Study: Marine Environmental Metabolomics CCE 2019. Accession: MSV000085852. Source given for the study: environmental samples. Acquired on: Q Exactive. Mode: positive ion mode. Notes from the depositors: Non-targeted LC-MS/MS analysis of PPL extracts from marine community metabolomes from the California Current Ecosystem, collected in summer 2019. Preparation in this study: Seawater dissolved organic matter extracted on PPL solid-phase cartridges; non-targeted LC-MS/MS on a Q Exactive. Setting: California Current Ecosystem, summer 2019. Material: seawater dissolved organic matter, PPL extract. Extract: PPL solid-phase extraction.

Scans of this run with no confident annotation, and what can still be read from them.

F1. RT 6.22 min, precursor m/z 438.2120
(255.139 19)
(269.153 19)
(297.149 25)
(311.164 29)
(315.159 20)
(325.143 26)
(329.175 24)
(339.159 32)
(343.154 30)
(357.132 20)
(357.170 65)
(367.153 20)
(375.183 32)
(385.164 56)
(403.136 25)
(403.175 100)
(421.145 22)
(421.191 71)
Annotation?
Ion C22H32NO8+, likely [M+NH4]+ of C22H28O8; structure open.

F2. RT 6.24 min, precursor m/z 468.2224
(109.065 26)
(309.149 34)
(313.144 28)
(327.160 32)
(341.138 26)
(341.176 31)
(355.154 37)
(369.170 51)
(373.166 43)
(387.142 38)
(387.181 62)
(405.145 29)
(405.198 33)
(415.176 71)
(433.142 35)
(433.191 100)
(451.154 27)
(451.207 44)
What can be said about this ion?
Ion C23H34NO9+, likely [M+NH4]+ of C23H30O9; structure open.

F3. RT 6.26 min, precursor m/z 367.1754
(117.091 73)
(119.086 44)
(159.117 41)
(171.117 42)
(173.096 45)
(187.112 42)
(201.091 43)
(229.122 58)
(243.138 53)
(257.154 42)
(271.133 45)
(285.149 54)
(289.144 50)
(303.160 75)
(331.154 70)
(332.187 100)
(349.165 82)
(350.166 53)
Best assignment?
Ion C19H27O7+, likely [M+H]+ of C19H26O7; structure open.
Peaks:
- 349.165 C19H25O6+ (H2O lost)
- 331.154 C19H23O5+ (2 H2O lost)
- 303.160 C18H23O4+ (CH2O2 + H2O lost)
- 289.144 C17H21O4+ (C2H6O3 lost)
- 285.149 C18H21O3+ (CH6O4 lost)
- 271.133 C17H19O3+ (C2H8O4 lost)
- 257.154 C17H21O2+ (C2H6O5 lost)
- 243.138 C16H19O2+ (C3H8O5 lost)
- 229.122 C15H17O2+ (C4H10O5 lost)
- 201.091 C13H13O2+ (C6H14O5 lost)
- 187.112 C13H15O+ (C6H12O6 lost)
- 171.117 C13H15+ (C6H12O7 lost)
- 159.117 C12H15+
- 119.086 C9H11+
- 117.091 C6H13O2+

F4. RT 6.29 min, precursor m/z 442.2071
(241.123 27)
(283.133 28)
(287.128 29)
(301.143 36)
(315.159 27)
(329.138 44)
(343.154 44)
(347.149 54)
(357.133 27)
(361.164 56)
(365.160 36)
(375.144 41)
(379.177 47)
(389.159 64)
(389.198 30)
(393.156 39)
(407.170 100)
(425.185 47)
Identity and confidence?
Ion C21H32NO9+, likely [M+NH4]+ of C21H28O9; structure open.

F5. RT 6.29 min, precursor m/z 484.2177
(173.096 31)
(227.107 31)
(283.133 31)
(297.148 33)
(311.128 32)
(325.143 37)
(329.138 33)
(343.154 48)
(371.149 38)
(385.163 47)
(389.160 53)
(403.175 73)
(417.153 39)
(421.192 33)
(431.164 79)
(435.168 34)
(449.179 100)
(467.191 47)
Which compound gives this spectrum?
Ion C23H34NO10+, likely [M+NH4]+ of C23H30O10; structure open.
Peaks:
- 467.191 C23H31O10+ (NH3 lost)
- 435.168 C22H27O9+ (CH7NO lost)
- 389.160 C21H25O7+ (C2H9NO3 lost)
- 343.154 C20H23O5+ (C3H11NO5 lost)
- 325.143 C20H21O4+ (C3H13NO6 lost)
- 227.107 C15H15O2+

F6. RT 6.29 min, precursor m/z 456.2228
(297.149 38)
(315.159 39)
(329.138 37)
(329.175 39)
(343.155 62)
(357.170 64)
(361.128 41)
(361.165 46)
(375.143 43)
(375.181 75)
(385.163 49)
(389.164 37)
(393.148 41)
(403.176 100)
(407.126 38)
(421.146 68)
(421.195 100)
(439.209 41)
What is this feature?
The ion is C22H34NO9+.

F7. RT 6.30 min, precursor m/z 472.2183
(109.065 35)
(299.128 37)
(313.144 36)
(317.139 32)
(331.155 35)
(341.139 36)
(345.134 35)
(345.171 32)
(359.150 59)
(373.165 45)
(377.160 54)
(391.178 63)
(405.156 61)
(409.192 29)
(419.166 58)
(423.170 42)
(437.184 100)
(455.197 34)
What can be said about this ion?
The ion is C22H34NO10+.
Peaks:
- 405.156 C21H25O8+ (CH9NO2 lost)
- 377.160 C20H25O7+ (C2H9NO3 lost)
- 373.165 C21H25O6+ (CH9NO4 lost)
- 359.150 C20H23O6+ (C2H11NO4 lost)
- 345.171 C20H25O5+ (C2H9NO5 lost)
- 345.134 C19H21O6+ (C3H13NO4 lost)
- 341.139 C20H21O5+ (C2H13NO5 lost)
- 331.155 C19H23O5+ (C3H11NO5 lost)
- 313.144 C19H21O4+ (C3H13NO6 lost)
- 109.065 C7H9O+

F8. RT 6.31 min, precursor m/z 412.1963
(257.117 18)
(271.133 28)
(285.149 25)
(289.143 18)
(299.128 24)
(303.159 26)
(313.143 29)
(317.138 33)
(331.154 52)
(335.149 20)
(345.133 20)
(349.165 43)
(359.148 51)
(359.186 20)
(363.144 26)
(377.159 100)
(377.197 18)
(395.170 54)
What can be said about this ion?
Ion C20H30NO8+, likely [M+NH4]+ of C20H26O8; structure open.

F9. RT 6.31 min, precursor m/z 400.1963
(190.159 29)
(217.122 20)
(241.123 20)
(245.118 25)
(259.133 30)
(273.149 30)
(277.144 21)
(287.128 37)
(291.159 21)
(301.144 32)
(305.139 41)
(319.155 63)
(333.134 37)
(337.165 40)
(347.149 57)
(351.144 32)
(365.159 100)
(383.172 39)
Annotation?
The ion is C19H30NO8+.
Peaks:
- 383.172 C19H27O8+ (NH3 lost)
- 351.144 C18H23O7+ (CH7NO lost)
- 347.149 C19H23O6+ (2 H2O + NH3 lost)
- 337.165 C18H25O6+ (CH5NO2 lost)
- 333.134 C18H21O6+ (CH9NO2 lost)
- 319.155 C18H23O5+ (CH7NO3 lost)
- 305.139 C17H21O5+ (C2H9NO3 lost)
- 301.144 C18H21O4+ (CH9NO4 lost)
- 291.159 C17H23O4+ (C2H7NO4 lost)
- 287.128 C17H19O4+ (C2H11NO4 lost)
- 277.144 C16H21O4+ (C3H9NO4 lost)
- 273.149 C17H21O3+ (C2H9NO5 lost)
- 259.133 C16H19O3+ (C3H11NO5 lost)
- 241.123 C16H17O2+ (C3H13NO6 lost)
- 217.122 C14H17O2+ (C5H13NO6 lost)
- 190.159 C13H20N+

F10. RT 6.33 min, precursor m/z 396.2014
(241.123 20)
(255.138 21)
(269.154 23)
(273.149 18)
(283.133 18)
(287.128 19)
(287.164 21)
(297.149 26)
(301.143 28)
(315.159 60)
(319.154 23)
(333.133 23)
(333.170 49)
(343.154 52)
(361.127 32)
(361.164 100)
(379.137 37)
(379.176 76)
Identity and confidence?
Ion C20H30NO7+, likely [M+NH4]+ of C20H26O7; structure open.
Peaks:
- 379.176 C20H27O7+ (NH3 lost)
- 343.154 C20H23O5+ (2 H2O + NH3 lost)
- 333.170 C19H25O5+ (CH5NO2 lost)
- 319.154 C18H23O5+ (C2H7NO2 lost)
- 315.159 C19H23O4+ (CH7NO3 lost)
- 297.149 C19H21O3+ (CH9NO4 lost)
- 287.164 C18H23O3+ (C2H7NO4 lost)
- 287.128 C17H19O4+ (C3H11NO3 lost)
- 283.133 C18H19O3+ (C2H11NO4 lost)
- 273.149 C17H21O3+ (C3H9NO4 lost)
- 269.154 C18H21O2+ (C2H9NO5 lost)
- 255.138 C17H19O2+ (C3H11NO5 lost)

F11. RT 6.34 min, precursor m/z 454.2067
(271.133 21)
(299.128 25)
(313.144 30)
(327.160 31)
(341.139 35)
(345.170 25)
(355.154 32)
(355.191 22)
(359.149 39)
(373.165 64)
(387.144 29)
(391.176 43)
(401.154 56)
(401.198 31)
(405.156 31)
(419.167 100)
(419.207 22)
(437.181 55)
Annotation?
Ion C22H32NO9+, likely [M+NH4]+ of C22H28O9; structure open. This scan alone may not settle the call.
Peaks:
- 437.181 C22H29O9+ (NH3 lost)
- 405.156 C21H25O8+ (CH7NO lost)
- 391.176 C21H27O7+ (CH5NO2 lost)
- 373.165 C21H25O6+ (CH7NO3 lost)
- 345.170 C20H25O5+ (C2H7NO4 lost)
- 341.139 C20H21O5+ (C2H11NO4 lost)
- 327.160 C20H23O4+ (C2H9NO5 lost)
- 313.144 C19H21O4+ (C3H11NO5 lost)
- 271.133 C17H19O3+ (C5H13NO6 lost)

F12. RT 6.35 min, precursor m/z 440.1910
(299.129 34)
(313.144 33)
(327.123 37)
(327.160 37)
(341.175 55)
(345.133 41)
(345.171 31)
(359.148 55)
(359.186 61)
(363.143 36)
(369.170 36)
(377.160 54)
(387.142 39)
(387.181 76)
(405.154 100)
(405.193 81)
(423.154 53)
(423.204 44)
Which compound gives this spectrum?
Ion C21H30NO9+, likely [M+NH4]+ of C21H26O9; structure open.

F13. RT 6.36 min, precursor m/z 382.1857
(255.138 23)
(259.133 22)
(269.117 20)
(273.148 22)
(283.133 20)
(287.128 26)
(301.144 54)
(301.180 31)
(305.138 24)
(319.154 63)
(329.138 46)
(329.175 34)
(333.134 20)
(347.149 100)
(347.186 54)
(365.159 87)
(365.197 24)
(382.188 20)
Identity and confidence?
Ion C19H28NO7+, likely [M+NH4]+ of C19H24O7; structure open.
Peaks:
- 382.188 C19H28NO7+ (precursor)
- 365.159 C19H25O7+ (NH3 lost)
- 333.134 C18H21O6+ (CH7NO lost)
- 319.154 C18H23O5+ (CH5NO2 lost)
- 305.138 C17H21O5+ (C2H7NO2 lost)
- 301.144 C18H21O4+ (CH7NO3 lost)
- 287.128 C17H19O4+ (C2H9NO3 lost)
- 283.133 C18H19O3+ (CH9NO4 lost)
- 273.148 C17H21O3+ (C2H7NO4 lost)
- 269.117 C17H17O3+ (C2H11NO4 lost)
- 259.133 C16H19O3+ (C3H9NO4 lost)
- 255.138 C17H19O2+ (C2H9NO5 lost)

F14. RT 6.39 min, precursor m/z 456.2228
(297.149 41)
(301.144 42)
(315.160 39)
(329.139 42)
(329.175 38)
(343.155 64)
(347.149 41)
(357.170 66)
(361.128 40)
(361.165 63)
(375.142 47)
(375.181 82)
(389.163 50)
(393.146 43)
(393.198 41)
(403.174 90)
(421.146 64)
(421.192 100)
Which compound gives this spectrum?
Ion C22H34NO9+, likely [M+NH4]+ of C22H30O9; structure open.

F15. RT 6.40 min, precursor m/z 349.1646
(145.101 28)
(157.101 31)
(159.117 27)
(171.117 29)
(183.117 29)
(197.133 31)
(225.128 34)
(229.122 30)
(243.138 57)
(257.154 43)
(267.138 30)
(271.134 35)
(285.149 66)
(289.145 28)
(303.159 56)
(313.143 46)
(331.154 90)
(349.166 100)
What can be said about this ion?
Ion C19H25O6+, likely [M+H]+ of C19H24O6; structure open.
Peaks:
- 349.166 C19H25O6+ (precursor)
- 331.154 C19H23O5+ (H2O lost)
- 303.159 C18H23O4+ (CH2O2 lost)
- 289.145 C17H21O4+ (C2H4O2 lost)
- 285.149 C18H21O3+ (CH2O2 + H2O lost)
- 271.134 C17H19O3+ (C2H6O3 lost)
- 267.138 C18H19O2+ (CH6O4 lost)
- 257.154 C17H21O2+ (C2H4O4 lost)
- 243.138 C16H19O2+ (C3H6O4 lost)
- 229.122 C15H17O2+ (C4H8O4 lost)
- 225.128 C16H17O+ (C3H8O5 lost)
- 197.133 C15H17+ (C4H8O6 lost)
- 183.117 C14H15+ (C5H10O6 lost)
- 171.117 C13H15+ (C6H10O6 lost)
- 159.117 C12H15+ (C7H10O6 lost)
- 157.101 C12H13+ (C7H12O6 lost)
- 145.101 C11H13+

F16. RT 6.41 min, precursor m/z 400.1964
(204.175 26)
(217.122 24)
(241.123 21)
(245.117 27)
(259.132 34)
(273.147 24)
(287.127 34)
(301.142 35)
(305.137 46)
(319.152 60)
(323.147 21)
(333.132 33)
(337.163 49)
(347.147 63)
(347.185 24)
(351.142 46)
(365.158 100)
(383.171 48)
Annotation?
The ion is C19H30NO8+. This scan alone may not settle the call.

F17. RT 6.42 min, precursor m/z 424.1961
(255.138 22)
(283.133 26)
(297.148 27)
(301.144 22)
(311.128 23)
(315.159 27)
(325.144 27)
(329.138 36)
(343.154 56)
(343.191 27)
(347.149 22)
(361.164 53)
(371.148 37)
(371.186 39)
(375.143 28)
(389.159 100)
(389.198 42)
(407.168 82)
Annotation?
Ion C21H30NO8+, likely [M+NH4]+ of C21H26O8; structure open.

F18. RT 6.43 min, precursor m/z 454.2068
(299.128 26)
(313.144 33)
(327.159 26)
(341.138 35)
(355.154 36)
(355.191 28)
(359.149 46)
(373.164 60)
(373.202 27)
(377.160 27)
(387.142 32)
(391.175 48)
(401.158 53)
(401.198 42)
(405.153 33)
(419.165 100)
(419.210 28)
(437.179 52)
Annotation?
The ion is C22H32NO9+. This scan alone may not settle the call.

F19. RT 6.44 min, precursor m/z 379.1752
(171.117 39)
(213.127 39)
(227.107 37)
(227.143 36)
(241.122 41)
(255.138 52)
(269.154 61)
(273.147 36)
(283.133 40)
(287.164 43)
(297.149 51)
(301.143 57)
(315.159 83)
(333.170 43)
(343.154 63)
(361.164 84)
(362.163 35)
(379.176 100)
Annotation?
Ion C20H27O7+, likely [M+H]+ of C20H26O7; structure open.
Peaks:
- 379.176 C20H27O7+ (precursor)
- 343.154 C20H23O5+ (2 H2O lost)
- 333.170 C19H25O5+ (CH2O2 lost)
- 315.159 C19H23O4+ (CH2O2 + H2O lost)
- 301.143 C18H21O4+ (C2H6O3 lost)
- 297.149 C19H21O3+ (CH6O4 lost)
- 287.164 C18H23O3+ (C2H4O4 lost)
- 283.133 C18H19O3+ (C2H8O4 lost)
- 269.154 C18H21O2+ (C2H6O5 lost)
- 227.143 C16H19O+ (C4H8O6 lost)
- 227.107 C15H15O2+ (C5H12O5 lost)
- 171.117 C13H15+

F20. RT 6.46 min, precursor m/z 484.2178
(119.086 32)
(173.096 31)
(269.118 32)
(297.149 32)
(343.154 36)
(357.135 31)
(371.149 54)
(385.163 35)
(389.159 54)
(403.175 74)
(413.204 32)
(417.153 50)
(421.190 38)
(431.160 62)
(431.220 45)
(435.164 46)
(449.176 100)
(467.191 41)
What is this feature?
Ion C23H34NO10+, likely [M+NH4]+ of C23H30O10; structure open.

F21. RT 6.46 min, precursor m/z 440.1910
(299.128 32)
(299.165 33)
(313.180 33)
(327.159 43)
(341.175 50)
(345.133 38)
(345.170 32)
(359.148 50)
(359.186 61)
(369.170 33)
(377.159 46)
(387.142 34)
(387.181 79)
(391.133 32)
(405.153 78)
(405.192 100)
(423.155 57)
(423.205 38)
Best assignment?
Ion C21H30NO9+, likely [M+NH4]+ of C21H26O9; structure open.

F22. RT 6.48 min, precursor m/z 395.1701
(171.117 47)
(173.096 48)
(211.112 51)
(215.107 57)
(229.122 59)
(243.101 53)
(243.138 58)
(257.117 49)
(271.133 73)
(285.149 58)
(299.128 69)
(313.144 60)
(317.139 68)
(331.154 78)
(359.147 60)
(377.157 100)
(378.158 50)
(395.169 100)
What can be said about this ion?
Ion C20H27O8+, likely [M+H]+ of C20H26O8; structure open.
Peaks:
- 395.169 C20H27O8+ (precursor)
- 331.154 C19H23O5+ (CH2O2 + H2O lost)
- 317.139 C18H21O5+ (C2H6O3 lost)
- 313.144 C19H21O4+ (CH6O4 lost)
- 299.128 C18H19O4+ (C2H8O4 lost)
- 285.149 C18H21O3+ (C2H6O5 lost)
- 271.133 C17H19O3+ (C3H8O5 lost)
- 229.122 C15H17O2+ (C5H10O6 lost)
- 215.107 C14H15O2+ (C6H12O6 lost)
- 211.112 C15H15O+ (C5H12O7 lost)
- 171.117 C13H15+

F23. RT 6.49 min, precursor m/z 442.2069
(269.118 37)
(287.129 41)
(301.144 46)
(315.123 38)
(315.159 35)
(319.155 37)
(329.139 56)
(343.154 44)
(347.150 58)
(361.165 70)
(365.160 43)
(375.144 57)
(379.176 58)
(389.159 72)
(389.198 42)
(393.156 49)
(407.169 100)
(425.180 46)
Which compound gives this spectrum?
Ion C21H32NO9+, likely [M+NH4]+ of C21H28O9; structure open.
Peaks:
- 393.156 C20H25O8+ (CH7NO lost)
- 379.176 C20H27O7+ (CH5NO2 lost)
- 375.144 C20H23O7+ (CH9NO2 lost)
- 365.160 C19H25O7+ (C2H7NO2 lost)
- 361.165 C20H25O6+ (CH7NO3 lost)
- 347.150 C19H23O6+ (C2H9NO3 lost)
- 329.139 C19H21O5+ (C2H11NO4 lost)
- 319.155 C18H23O5+ (C3H9NO4 lost)
- 315.159 C19H23O4+ (C2H9NO5 lost)
- 315.123 C18H19O5+ (C3H13NO4 lost)
- 301.144 C18H21O4+ (C3H11NO5 lost)

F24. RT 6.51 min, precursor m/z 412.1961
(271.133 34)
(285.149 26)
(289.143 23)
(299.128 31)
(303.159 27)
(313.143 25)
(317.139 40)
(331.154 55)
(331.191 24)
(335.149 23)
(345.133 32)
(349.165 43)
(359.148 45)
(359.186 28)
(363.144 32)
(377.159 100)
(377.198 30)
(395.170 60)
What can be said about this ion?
Ion C20H30NO8+, likely [M+NH4]+ of C20H26O8; structure open.
Peaks:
- 395.170 C20H27O8+ (NH3 lost)
- 363.144 C19H23O7+ (CH7NO lost)
- 349.165 C19H25O6+ (CH5NO2 lost)
- 345.133 C19H21O6+ (CH9NO2 lost)
- 335.149 C18H23O6+ (C2H7NO2 lost)
- 331.154 C19H23O5+ (CH7NO3 lost)
- 317.139 C18H21O5+ (C2H9NO3 lost)
- 303.159 C18H23O4+ (C2H7NO4 lost)
- 299.128 C18H19O4+ (C2H11NO4 lost)
- 289.143 C17H21O4+ (C3H9NO4 lost)
- 285.149 C18H21O3+ (C2H9NO5 lost)
- 271.133 C17H19O3+ (C3H11NO5 lost)

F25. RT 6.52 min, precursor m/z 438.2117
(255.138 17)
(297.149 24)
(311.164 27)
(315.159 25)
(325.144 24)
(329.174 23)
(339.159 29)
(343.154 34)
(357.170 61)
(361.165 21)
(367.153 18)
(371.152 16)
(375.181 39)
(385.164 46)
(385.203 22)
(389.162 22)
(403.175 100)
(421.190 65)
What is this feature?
Ion C22H32NO8+, likely [M+NH4]+ of C22H28O8; structure open.
